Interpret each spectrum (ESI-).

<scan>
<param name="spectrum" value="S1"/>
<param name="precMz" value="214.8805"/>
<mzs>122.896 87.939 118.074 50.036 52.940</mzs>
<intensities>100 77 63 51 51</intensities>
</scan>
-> Likely inorganic or metal-containing ion. Retention time: 26.1 min. CE 53.

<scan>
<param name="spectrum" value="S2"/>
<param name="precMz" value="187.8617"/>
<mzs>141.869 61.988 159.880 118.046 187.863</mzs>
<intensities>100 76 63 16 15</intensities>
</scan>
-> Likely inorganic or metal-containing ion. This scan alone may not settle the call. Retention time: 26.0 min. CE 53.

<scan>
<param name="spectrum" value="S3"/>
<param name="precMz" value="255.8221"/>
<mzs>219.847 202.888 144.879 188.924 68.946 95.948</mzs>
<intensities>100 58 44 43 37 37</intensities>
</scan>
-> Likely inorganic or metal-containing ion. Retention time: 26.8 min. CE 53.

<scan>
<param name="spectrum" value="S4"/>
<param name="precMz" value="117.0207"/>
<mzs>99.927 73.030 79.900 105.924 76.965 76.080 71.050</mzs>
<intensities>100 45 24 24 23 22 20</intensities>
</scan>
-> Likely inorganic or metal-containing ion. The spectrum may be mixed. Retention time: 26.5 min. CE 53.

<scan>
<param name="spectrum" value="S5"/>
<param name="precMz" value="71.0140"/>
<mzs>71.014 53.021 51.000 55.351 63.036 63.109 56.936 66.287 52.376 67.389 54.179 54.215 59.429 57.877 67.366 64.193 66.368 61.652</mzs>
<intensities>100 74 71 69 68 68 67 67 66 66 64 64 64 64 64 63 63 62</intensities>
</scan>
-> Best ion formula, uncertain: C3H3O2-. This ion alone may not settle the call. Some main peaks are unassigned, so the spectrum may be mixed. Retention time: 26.2 min. CE 53.

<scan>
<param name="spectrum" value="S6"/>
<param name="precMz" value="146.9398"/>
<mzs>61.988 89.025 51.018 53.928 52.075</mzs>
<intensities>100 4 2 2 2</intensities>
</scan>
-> Likely inorganic or metal-containing ion. This scan alone may not settle the call. The spectrum may be mixed. Retention time: 26.3 min. CE 53.

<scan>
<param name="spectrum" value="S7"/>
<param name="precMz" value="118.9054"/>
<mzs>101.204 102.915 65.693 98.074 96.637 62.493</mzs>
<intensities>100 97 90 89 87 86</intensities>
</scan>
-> Likely inorganic or metal-containing ion. This scan alone may not settle the call. Retention time: 26.7 min. CE 53.

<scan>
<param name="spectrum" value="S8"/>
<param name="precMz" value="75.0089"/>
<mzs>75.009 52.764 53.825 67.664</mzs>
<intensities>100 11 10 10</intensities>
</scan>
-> Ion formula C2H3O3-; adduct and structure open. This scan alone may not settle the call. Retention time: 26.1 min. CE 53.

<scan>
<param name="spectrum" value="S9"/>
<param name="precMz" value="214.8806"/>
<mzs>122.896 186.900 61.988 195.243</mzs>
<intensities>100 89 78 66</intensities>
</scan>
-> Likely inorganic or metal-containing ion. This scan alone may not settle the call. Retention time: 26.5 min. CE 53.

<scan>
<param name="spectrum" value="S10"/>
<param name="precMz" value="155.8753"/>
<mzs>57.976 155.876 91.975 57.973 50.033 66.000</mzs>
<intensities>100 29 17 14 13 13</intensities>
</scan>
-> Likely inorganic or metal-containing ion. Retention time: 26.5 min. CE 53.

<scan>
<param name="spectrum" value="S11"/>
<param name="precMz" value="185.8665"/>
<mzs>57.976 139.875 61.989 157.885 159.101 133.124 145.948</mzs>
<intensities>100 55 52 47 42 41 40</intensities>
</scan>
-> Likely inorganic or metal-containing ion. Retention time: 27.0 min. CE 53.

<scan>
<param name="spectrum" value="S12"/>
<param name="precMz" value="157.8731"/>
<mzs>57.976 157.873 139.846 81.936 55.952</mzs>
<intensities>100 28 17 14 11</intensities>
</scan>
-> Likely inorganic or metal-containing ion. Retention time: 26.0 min. CE 53.

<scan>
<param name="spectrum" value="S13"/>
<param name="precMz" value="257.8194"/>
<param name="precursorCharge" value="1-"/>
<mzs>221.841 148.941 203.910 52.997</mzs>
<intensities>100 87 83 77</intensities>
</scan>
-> Likely inorganic or metal-containing ion. Retention time: 26.9 min. CE 53.

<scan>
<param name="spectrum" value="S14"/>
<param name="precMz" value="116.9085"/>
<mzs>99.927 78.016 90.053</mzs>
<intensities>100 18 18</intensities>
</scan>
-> Likely inorganic or metal-containing ion. This scan alone may not settle the call. The spectrum may be mixed. Retention time: 26.7 min. CE 53.

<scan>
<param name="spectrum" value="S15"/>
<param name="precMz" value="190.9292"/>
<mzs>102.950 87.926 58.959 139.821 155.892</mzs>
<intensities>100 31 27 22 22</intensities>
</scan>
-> Likely inorganic or metal-containing ion. Retention time: 26.0 min. CE 53.

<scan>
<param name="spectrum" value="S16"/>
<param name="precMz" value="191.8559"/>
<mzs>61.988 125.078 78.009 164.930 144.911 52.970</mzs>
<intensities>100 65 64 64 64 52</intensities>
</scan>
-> Likely inorganic or metal-containing ion. Retention time: 26.2 min. CE 53.

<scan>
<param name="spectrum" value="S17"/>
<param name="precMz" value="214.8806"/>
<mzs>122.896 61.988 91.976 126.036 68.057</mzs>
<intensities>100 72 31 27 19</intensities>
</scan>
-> Likely inorganic or metal-containing ion. This scan alone may not settle the call. Retention time: 26.9 min. CE 53.

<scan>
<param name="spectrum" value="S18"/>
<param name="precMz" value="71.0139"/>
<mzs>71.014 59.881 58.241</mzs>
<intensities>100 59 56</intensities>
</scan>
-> Best ion formula, uncertain: C3H3O2-. This ion alone may not settle the call. Some main peaks are unassigned, so the spectrum may be mixed. Retention time: 26.7 min. CE 53.

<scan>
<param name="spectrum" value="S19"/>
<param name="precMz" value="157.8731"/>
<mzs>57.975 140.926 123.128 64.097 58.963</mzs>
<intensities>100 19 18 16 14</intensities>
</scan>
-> Likely inorganic or metal-containing ion. Retention time: 26.4 min. CE 53.

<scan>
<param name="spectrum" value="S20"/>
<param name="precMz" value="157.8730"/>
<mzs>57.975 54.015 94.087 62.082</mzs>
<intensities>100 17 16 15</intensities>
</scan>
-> Likely inorganic or metal-containing ion. This scan alone may not settle the call. Retention time: 26.7 min. CE 53.

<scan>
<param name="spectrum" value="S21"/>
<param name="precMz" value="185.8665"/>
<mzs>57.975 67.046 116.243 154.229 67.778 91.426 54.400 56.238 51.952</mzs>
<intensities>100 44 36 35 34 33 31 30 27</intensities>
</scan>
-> Likely inorganic or metal-containing ion. This scan alone may not settle the call. Retention time: 26.6 min. CE 53.

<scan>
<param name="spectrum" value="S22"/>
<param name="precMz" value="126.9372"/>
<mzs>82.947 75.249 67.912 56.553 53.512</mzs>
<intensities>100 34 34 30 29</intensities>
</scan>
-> Likely inorganic or metal-containing ion. This scan alone may not settle the call. Retention time: 26.2 min. CE 53.

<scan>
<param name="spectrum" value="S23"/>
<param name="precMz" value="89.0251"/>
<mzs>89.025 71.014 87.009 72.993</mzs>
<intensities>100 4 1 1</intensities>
<ion>"C3H5O3- (precursor)" "C3H3O2- (loss of H2O)" "" "C2HO3- (loss of CH4)"</ion>
</scan>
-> Likely formula C3H6O3 ([M-H]-, ion C3H5O3-). Retention time: 26.3 min. CE 53.
Chance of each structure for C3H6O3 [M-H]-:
  Lactic acid, CC(O)C(=O)O, p=17%
  1,1-dihydroxypropan-2-one, CC(=O)C(O)O, p=8%
  Dihydroxyacetone, O=C(CO)CO, p=6%
  prop-2-ene-1,1,2-triol, C=C(O)C(O)O, p=5%
  3,3-dihydroxypropanal, O=CCC(O)O, p=4%
  something else, p=60%

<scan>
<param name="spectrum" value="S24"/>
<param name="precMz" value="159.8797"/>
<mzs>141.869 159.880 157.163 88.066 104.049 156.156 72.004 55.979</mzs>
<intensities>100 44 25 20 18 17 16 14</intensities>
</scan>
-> Likely inorganic or metal-containing ion. This scan alone may not settle the call. Retention time: 27.0 min. CE 53.

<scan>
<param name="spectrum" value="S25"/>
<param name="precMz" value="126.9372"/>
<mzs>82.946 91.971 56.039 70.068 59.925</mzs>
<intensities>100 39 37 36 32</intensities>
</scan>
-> Likely inorganic or metal-containing ion. Retention time: 25.8 min. CE 53.

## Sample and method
Sample origin: Rattus norvegicus
Mass spectrometer: Thermo Q Exactive Orbitrap
Time: 3 weeks treatment
Material: serum
Dose: 15 mg/kg/day
Treatment: fluoxetine
Health: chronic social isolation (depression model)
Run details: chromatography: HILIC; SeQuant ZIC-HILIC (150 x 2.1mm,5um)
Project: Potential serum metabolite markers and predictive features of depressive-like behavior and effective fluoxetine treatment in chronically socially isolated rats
